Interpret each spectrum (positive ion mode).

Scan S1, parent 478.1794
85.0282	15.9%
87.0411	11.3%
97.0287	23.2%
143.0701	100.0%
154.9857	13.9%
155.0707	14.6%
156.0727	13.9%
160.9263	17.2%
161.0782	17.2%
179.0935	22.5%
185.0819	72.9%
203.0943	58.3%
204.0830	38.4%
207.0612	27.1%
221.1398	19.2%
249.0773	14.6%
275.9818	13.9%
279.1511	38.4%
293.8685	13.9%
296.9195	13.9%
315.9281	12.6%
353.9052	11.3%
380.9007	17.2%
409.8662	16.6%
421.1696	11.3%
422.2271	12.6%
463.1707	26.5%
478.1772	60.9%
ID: Low-mass fragments fit 155.0707 C8H11O3+, 97.0287 C5H5O2+, 85.0282 C4H5O2+. It comes off at 0.8 min.

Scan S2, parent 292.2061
77.0398	1.6%
79.0525	5.0%
93.0679	3.7%
97.9912	1.7%
109.0672	1.4%
115.0530	1.9%
121.1026	2.2%
133.0885	2.0%
137.1334	1.7%
141.0698	100.0% C11H9+ (loss of C10H17N)
142.0731	12.0%
142.1314	1.4%
143.0885	2.0%
150.1259	1.5%
151.0885	1.6%
156.1086	1.5%
169.0370	3.0%
170.0971	5.6% C12H12N+ (loss of C9H14)
179.0874	2.0%
189.1436	1.6%
205.0981	1.4%
220.0842	1.4%
232.1726	1.6%
236.1446	1.7%
261.1581	1.4%
268.0565	1.6%
273.1326	1.6%
292.2059	41.1% C21H26N+ precursor
ID: Ion formula C21H26N+; adduct and structure open. Class: Naphthalenes. A better scan would help confirm this. It comes off at 4.6 min.

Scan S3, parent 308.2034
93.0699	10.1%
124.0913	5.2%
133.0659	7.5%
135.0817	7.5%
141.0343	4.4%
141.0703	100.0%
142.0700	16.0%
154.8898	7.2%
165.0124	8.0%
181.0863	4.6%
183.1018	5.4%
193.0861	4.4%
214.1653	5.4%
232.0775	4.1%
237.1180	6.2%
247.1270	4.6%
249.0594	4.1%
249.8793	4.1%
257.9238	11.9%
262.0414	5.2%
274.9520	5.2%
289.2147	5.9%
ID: Low-mass fragments fit 93.0699 C7H9+. It comes off at 4.7 min.

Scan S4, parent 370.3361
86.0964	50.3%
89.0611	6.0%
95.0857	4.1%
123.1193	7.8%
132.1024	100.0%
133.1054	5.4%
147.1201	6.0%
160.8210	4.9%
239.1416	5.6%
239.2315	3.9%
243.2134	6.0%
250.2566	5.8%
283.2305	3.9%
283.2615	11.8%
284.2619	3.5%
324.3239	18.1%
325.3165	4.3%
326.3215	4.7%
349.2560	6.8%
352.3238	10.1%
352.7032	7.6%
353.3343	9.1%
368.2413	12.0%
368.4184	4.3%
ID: Mass differences fit H2O to 352.3238. Low-mass fragments fit 132.1024 C6H14NO2+, 86.0964 C5H12N+. It comes off at 7.6 min.

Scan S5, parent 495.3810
83.0844	3.5%
87.0426	3.1%
98.9836	100.0%
116.9986	8.5%
128.1465	3.5%
133.0877	4.3%
157.1212	3.4%
165.0853	4.2%
183.2057	2.5%
203.1310	4.5%
255.2163	2.5%
256.2320	4.2%
267.1720	13.8% C17H24NaO+
278.1967	2.8%
278.7720	3.6%
283.1691	5.0%
374.9333	2.5%
434.2418	2.9%
435.3643	28.7%
436.3073	2.5%
436.3694	6.0%
437.3653	2.9%
438.3777	3.1%
457.3017	5.9%
457.3474	8.8%
475.3938	4.5%
475.4947	4.1%
493.2306	5.3%
ID: Best ion formula, uncertain: C31H52NaO3+. Another ion of the same compound would help confirm this. It comes off at 9.0 min.

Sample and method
Species: Homo sapiens
Instrument: maXis impact HD
Study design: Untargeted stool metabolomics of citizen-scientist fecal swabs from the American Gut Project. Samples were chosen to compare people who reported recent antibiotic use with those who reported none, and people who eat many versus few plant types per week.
Material: stool (fecal swab)
Extract: 90% ethanol-water
Method: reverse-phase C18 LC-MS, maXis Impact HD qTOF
Dataset: American Gut Phase 1 - Metabolomics
Tags: human, stool, fecal, metabolome
